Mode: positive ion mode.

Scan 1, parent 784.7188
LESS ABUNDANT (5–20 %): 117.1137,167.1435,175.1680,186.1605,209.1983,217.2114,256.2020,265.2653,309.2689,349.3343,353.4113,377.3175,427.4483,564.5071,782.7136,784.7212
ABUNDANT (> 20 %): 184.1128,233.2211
Small ions: 167.1435 C11H19O+, 117.1137 C4H13N4+. Formula: undetermined. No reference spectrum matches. Elutes at 8.7 min.

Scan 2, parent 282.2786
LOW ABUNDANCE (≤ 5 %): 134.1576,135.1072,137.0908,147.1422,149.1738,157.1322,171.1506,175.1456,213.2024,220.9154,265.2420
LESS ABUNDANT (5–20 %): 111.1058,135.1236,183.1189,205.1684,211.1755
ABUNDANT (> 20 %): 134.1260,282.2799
Tentative composition C18H36NO+. Elutes at 7.6 min.

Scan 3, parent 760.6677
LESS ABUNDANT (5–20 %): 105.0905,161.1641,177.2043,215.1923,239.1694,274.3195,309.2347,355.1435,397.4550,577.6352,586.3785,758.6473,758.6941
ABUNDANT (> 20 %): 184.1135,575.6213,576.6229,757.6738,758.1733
Small ions: 161.1641 C8H21N2O+, 105.0905 C5H13O2+. Formula: undetermined. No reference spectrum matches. Elutes at 8.5 min.

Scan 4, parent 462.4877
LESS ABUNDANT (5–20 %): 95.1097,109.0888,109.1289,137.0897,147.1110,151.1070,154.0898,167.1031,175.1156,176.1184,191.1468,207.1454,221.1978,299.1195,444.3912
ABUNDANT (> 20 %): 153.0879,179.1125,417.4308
Losses from the precursor: C2H7N to 417.4308. Small ions: 151.1070 C5H15N2O3+. Formula: undetermined. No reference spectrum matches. Elutes at 8.9 min.

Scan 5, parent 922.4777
LESS ABUNDANT (5–20 %): 223.1138,225.0870,281.1140,285.0671,297.1483 [C19H21O3+],299.1198,357.1520,359.1073 [C26H15O2+],361.1030,373.1712 [C14H29O11+],445.2116 [C24H31NO7+•],446.2193 [C24H32NO7+]
ABUNDANT (> 20 %): 355.1458 [C28H19+],356.1506,371.1817,372.1821 [C21H26NO5+],429.1774,430.1896 [C16H32NO12+]
Tentative composition C47H72NO17+. Elutes at 11.9 min.

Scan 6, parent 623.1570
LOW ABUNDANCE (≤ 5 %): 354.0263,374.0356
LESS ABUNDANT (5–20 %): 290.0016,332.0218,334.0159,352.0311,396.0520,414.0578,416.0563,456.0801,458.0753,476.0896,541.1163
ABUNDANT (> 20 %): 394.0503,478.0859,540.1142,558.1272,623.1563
Formula: undetermined. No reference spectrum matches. Elutes at 7.1 min.

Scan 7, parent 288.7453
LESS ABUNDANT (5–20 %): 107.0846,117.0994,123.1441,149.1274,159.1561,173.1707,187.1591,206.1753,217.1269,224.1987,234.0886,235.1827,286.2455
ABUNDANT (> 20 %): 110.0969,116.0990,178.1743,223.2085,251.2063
Formula: undetermined. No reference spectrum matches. Elutes at 3.1 min.

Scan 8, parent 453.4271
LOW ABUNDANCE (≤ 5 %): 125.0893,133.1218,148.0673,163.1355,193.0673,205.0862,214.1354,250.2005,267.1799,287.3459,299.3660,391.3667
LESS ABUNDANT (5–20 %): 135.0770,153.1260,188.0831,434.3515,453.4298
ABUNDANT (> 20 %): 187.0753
Formula candidates: C29H57O3+, score 0.22. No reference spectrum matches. Elutes at 9.1 min.

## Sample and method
Instrument: maXis
Sample metadata: run type: blank; method: maXis Q-TOF, C18, positive ESI
Project: 3DAtta texana fungus garden
Tags: Atta texana, Fungus-growing Atta texana
